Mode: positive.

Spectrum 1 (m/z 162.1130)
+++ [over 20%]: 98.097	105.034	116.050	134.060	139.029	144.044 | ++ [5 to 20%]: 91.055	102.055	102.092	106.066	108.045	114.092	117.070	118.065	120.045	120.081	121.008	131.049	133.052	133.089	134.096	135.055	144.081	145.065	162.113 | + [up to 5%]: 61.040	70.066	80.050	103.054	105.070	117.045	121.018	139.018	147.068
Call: Best ion formula, uncertain: C7H16NO3+. The call may need more than this one scan. Retention time: 84 s.

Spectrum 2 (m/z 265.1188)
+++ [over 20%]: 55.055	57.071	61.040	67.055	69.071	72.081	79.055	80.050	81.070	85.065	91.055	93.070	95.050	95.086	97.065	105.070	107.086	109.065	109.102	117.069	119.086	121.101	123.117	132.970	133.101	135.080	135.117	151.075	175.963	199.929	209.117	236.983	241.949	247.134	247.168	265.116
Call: [M+H]+ of C13H16N2O4, probably Phenylacetylglutamine, NC(=O)CCC(NC(=O)Cc1ccccc1)C(=O)O. A better scan would help confirm this. (p = 0.89). Retention time: 98 s.
Annotated peaks: 55.055 = C4H7+; 57.071 = C4H9+; 67.055 = C5H7+; 69.071 = C5H9+; 72.081 = C4H10N+; 79.055 = C6H7+ from *c1ccccc1; 80.050 = C5H6N+; 81.070 = C6H9+; 85.065 = C5H9O+; 91.055 = C7H7+ benzyl/tropylium; 93.070 = C7H9+ from *Cc1ccccc1; 95.050 = C6H7O+; 95.086 = C7H11+; 97.065 = C6H9O+; 105.070 = C8H9+; 107.086 = C8H11+; 109.065 = C7H9O+; 109.102 = C8H13+; 117.069 = C9H9+; 119.086 = C9H11+; 121.101 = C9H13+; 123.117 = C9H15+; 133.101 = C10H13+; 135.080 = C9H11O+; 135.117 = C10H15+; 151.075 = C9H11O2+; 209.117 = C12H17O3+ loss of CN2O; 265.116 = precursor
Possible structures for C13H16N2O4 [M+H]+ (probability): Phenylacetylglutamine, NC(=O)CCC(NC(=O)Cc1ccccc1)C(=O)O (0.89); not listed (0.11)

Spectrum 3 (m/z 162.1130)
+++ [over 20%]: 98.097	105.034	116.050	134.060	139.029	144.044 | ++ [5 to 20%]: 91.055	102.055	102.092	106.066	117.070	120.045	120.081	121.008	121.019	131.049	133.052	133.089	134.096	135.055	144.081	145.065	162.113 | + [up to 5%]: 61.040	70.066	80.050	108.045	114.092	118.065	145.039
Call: Best ion formula, uncertain: C7H16NO3+. Another ion of the same compound would help confirm this. Retention time: 130 s.

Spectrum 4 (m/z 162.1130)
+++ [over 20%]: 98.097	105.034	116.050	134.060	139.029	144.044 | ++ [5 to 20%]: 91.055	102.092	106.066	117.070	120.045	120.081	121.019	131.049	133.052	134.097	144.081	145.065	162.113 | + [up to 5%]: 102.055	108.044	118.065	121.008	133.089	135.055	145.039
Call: Best ion formula, uncertain: C7H16NO3+. Another ion of the same compound would help confirm this. Retention time: 176 s.

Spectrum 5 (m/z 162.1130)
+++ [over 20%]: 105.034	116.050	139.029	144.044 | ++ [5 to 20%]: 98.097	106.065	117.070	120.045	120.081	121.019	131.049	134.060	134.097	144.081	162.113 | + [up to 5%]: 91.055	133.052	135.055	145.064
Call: Best ion formula, uncertain: C7H16NO3+. Another ion of the same compound would help confirm this. Retention time: 248 s.

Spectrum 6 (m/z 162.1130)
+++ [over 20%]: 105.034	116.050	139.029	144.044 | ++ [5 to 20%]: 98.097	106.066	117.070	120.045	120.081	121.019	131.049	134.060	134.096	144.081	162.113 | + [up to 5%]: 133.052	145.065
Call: Best ion formula, uncertain: C7H16NO3+. Another ion of the same compound would help confirm this. Retention time: 269 s.

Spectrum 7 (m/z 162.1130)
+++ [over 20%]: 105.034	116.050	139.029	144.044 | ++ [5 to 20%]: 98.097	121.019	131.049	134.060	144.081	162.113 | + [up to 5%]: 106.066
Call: Best ion formula, uncertain: C7H16NO3+. Another ion of the same compound would help confirm this. Retention time: 320 s.

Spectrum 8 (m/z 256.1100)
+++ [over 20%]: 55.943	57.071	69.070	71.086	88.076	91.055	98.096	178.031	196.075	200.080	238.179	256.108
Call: Best ion formula, uncertain: C13H19ClNO2+. A better scan would help confirm this. (p = 0.72). Retention time: 425 s.
Annotated peaks: 57.071 = C4H9+; 69.070 = C5H9+; 71.086 = C5H11+; 88.076 = C4H10NO+; 91.055 = C7H7+; 98.096 = C6H12N+; 256.108 = precursor

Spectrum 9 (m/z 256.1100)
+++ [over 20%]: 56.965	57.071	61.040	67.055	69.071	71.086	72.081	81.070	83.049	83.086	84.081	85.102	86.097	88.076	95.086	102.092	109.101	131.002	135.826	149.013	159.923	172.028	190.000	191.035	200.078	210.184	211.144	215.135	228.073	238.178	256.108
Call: C13H19ClNO2+; most likely C13H18ClNO2 as [M+H]+. No structure assigned. A better scan would help confirm this. (p = 0.72). Retention time: 475 s.
Annotated peaks: 57.071 = C4H9+; 67.055 = C5H7+; 69.071 = C5H9+; 71.086 = C5H11+; 72.081 = C4H10N+; 81.070 = C6H9+; 83.049 = C5H7O+; 83.086 = C6H11+; 84.081 = C5H10N+; 85.102 = C6H13+; 86.097 = C5H12N+; 88.076 = C4H10NO+; 95.086 = C7H11+; 102.092 = C5H12NO+; 109.101 = C8H13+; 172.028 = C8H9ClO2+•; 256.108 = precursor

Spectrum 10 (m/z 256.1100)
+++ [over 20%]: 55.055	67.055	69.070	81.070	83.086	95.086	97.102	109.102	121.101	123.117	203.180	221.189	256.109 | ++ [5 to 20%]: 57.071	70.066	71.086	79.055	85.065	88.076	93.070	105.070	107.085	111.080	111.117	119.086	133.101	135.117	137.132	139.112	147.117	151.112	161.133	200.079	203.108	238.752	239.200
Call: Best ion formula, uncertain: C13H19ClNO2+. The call may need more than this one scan. (p = 0.59). Retention time: 507 s.
Annotated peaks: 55.055 = C4H7+; 57.071 = C4H9+; 67.055 = C5H7+; 69.070 = C5H9+; 70.066 = C4H8N+; 71.086 = C5H11+; 79.055 = C6H7+; 81.070 = C6H9+; 83.086 = C6H11+; 85.065 = C5H9O+; 88.076 = C4H10NO+; 93.070 = C7H9+; 95.086 = C7H11+; 97.102 = C7H13+; 105.070 = C8H9+; 107.085 = C8H11+; 109.102 = C8H13+; 111.080 = C7H11O+; 111.117 = C8H15+; 119.086 = C9H11+; 121.101 = C9H13+; 123.117 = C9H15+; 133.101 = C10H13+; 135.117 = C10H15+; 137.132 = C10H17+; 139.112 = C9H15O+; 147.117 = C11H15+; 151.112 = C10H15O+; 161.133 = C12H17+ loss of CH2ClNO2; 256.109 = precursor

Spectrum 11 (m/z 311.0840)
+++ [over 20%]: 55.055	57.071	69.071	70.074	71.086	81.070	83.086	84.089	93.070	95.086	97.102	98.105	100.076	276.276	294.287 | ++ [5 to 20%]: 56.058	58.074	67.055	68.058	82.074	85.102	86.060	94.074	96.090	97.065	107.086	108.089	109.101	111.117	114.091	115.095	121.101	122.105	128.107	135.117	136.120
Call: Fragments with one fitting formula: 109.101 C8H13+, 107.086 C8H11+, 97.102 C7H13+, 95.086 C7H11+, 93.070 C7H9+, 86.060 C4H8NO+, 85.102 C6H13+, 83.086 C6H11+, 81.070 C6H9+, 71.086 C5H11+, 69.071 C5H9+, 67.055 C5H7+, 57.071 C4H9+, 55.055 C4H7+. Retention time: 520 s.

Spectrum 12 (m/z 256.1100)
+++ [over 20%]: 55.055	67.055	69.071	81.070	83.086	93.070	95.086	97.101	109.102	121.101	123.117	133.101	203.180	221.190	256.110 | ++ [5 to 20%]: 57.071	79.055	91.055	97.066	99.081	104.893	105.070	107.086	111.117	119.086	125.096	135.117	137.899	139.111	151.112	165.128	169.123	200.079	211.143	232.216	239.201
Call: Best ion formula, uncertain: C13H19ClNO2+. The call may need more than this one scan. (p = 0.64). Retention time: 542 s.
Annotated peaks: 55.055 = C4H7+; 57.071 = C4H9+; 67.055 = C5H7+; 69.071 = C5H9+; 79.055 = C6H7+; 81.070 = C6H9+; 83.086 = C6H11+; 91.055 = C7H7+; 93.070 = C7H9+; 95.086 = C7H11+; 97.066 = C6H9O+; 97.101 = C7H13+; 99.081 = C6H11O+; 105.070 = C8H9+; 107.086 = C8H11+; 109.102 = C8H13+; 111.117 = C8H15+; 119.086 = C9H11+; 121.101 = C9H13+; 123.117 = C9H15+; 125.096 = C8H13O+; 133.101 = C10H13+; 135.117 = C10H15+; 139.111 = C9H15O+; 151.112 = C10H15O+; 165.128 = C11H17O+ loss of C2H2ClNO; 169.123 = C10H17O2+ loss of C3H2ClN; 256.110 = precursor

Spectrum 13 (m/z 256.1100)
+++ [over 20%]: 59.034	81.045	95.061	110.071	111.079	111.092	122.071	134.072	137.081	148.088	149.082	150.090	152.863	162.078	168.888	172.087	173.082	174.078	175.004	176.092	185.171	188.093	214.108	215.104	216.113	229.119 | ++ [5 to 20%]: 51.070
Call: Reads as magnesium adduct ion (MgC18H16+). (p = 0.51). Retention time: 649 s.

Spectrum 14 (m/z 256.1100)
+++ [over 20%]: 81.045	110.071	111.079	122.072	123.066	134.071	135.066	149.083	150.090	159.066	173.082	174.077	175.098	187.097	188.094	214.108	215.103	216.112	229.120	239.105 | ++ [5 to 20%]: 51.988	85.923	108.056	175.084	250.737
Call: Reads as magnesium adduct ion (MgC18H16+). (p = 0.51). Retention time: 689 s.

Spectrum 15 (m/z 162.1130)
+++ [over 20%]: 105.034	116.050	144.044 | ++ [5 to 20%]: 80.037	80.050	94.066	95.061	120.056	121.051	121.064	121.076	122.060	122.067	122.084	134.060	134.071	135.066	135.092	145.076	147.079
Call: Best ion formula, uncertain: C7H16NO3+. A better scan would help confirm this. Retention time: 689 s.

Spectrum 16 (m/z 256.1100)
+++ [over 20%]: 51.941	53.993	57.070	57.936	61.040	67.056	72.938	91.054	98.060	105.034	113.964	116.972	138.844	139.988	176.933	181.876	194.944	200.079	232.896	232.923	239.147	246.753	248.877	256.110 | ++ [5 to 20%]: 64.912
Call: Best ion formula, uncertain: C13H19ClNO2+. A better scan would help confirm this. Retention time: 728 s.

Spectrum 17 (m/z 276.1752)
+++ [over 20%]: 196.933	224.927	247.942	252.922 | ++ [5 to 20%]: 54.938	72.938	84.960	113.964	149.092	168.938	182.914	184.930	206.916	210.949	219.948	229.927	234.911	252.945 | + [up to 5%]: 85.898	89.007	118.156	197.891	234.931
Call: Reads as inorganic or metal-containing ion. (p = 0.80). Retention time: 733 s.

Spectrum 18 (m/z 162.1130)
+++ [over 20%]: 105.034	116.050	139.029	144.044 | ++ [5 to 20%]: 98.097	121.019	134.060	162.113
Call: Best ion formula, uncertain: C7H16NO3+. Another ion of the same compound would help confirm this. Retention time: 743 s.

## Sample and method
Mass spectrometer: Q Exactive Plus
Method: positive mode, Q Exactive Plus
Run type: blank
Study: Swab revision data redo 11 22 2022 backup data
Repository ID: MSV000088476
